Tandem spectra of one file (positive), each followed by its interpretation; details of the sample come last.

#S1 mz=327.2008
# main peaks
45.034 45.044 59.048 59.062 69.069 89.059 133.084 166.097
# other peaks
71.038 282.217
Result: Tentative composition C14H31O8+. Another ion of the same compound would help confirm this. (p = 0.77). Retention 111.3 min.

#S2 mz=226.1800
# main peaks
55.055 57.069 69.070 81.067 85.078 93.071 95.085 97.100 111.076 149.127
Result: Fragment formulas: 57.069 C4H9+, 55.055 C4H7+. Ion formula C13H24NO2+; adduct and structure open. Retention 111.5 min.

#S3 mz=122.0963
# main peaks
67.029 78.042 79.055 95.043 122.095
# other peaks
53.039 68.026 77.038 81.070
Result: Peaks explained: 79.055 C6H7+, 77.038 C6H5+, 53.039 C4H5+. Ion formula C8H12N+; adduct and structure open. Retention 111.6 min.

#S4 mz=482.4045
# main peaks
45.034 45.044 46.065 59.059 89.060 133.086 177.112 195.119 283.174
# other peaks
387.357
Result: Tentative composition C25H56NO7+. Class: Organooxygen compounds. (p = 0.85). Retention 111.6 min.

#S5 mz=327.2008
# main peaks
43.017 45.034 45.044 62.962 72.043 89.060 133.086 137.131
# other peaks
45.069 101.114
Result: Peaks explained: 133.086 C6H13O3+, 89.060 C4H9O2+, 45.034 C2H5O+, 43.017 C2H3O+. [M+H]+ of C14H30O8; probably heptaethylene glycol, OCCOCCOCCOCCOCCOCCOCCO or a near isomer. (p = 0.79). Retention 112.6 min.
Structure candidates for C14H30O8 [M+H]+, most likely first: heptaethylene glycol, OCCOCCOCCOCCOCCOCCOCCO: 0.43; other: 0.57

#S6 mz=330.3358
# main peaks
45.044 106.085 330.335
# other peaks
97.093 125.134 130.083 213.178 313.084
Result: Tentative composition C20H44NO2+. Retention 113.1 min.

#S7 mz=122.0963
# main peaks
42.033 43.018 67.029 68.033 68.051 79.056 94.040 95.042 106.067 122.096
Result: Ion formula C8H12N+; adduct and structure open. This scan alone may not settle the call. Retention 113.2 min.

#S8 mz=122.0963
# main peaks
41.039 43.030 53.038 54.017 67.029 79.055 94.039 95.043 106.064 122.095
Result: Ion formula C8H12N+; adduct and structure open. This scan alone may not settle the call. Retention 114.1 min.

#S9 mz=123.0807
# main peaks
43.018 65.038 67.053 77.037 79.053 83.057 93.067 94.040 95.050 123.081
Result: Losses from the precursor: C2H4 to 95.050. Tentative composition C8H11O+. The call may need more than this one scan. Retention 114.3 min.

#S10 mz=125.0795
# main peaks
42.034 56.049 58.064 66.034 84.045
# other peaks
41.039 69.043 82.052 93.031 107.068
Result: Low-mass fragments fit 56.049 C3H6N+, 42.034 C2H4N+. Formula: undetermined. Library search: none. Retention 114.5 min.

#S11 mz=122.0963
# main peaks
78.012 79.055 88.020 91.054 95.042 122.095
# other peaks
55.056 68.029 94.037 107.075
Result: Losses from the precursor: CH5N to 91.054. Likely formula C8H11N ([M+H]+, ion C8H12N+). Retention 114.7 min.

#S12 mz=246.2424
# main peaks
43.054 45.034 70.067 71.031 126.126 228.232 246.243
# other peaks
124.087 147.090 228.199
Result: Losses from the precursor: H2O to 228.232. Tentative composition C14H32NO2+. Retention 115.5 min.

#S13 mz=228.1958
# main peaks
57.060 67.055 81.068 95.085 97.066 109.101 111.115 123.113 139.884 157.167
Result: Ion formula C13H26NO2+; adduct and structure open. This scan alone may not settle the call. (p = 0.96). Retention 115.7 min.

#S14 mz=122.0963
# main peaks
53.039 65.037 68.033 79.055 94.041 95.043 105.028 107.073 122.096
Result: Ion formula C8H12N+; adduct and structure open. This scan alone may not settle the call. Retention 115.8 min.

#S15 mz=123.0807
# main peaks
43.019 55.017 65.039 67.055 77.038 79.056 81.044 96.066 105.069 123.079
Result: Losses from the precursor: C2H6O to 77.038, C5H8 to 55.017. Ion formula C8H11O+; adduct and structure open. This scan alone may not settle the call. (p = 0.92). Retention 116.1 min.

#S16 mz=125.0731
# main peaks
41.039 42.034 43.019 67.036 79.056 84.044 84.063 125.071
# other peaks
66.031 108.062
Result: Low-mass fragments fit 42.034 C2H4N+, 41.039 C3H5+. Formula: undetermined. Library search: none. Retention 118.4 min.

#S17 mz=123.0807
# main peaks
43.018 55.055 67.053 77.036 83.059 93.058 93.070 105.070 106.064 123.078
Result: Losses from the precursor: H2O to 105.070, CH2O to 93.070. Low-mass fragments fit 105.070 C8H9+, 93.070 C7H9+, 55.055 C4H7+, 43.018 C2H3O+. Formula: undetermined. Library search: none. Retention 118.4 min.

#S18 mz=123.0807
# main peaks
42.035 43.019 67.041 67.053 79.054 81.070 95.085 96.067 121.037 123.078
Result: Losses from the precursor: CO to 95.085, C2H2O to 81.070. Low-mass fragments fit 95.085 C7H11+, 81.070 C6H9+, 79.054 C6H7+. Formula: undetermined. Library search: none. Retention 119.2 min.

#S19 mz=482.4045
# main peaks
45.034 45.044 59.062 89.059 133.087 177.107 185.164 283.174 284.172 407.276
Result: Tentative composition C25H56NO7+. The call may need more than this one scan. Retention 119.5 min.

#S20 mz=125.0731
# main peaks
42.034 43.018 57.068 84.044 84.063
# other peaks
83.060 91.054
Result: Formula: undetermined. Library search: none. Retention 119.6 min.

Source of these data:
Organism: Homo sapiens
Acquired on: 6545 Q-TOF LC/MS
Run details: dose: 10 uL injection
Data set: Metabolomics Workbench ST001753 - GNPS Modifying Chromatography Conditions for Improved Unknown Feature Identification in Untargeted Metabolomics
Keywords: GNPS
Repository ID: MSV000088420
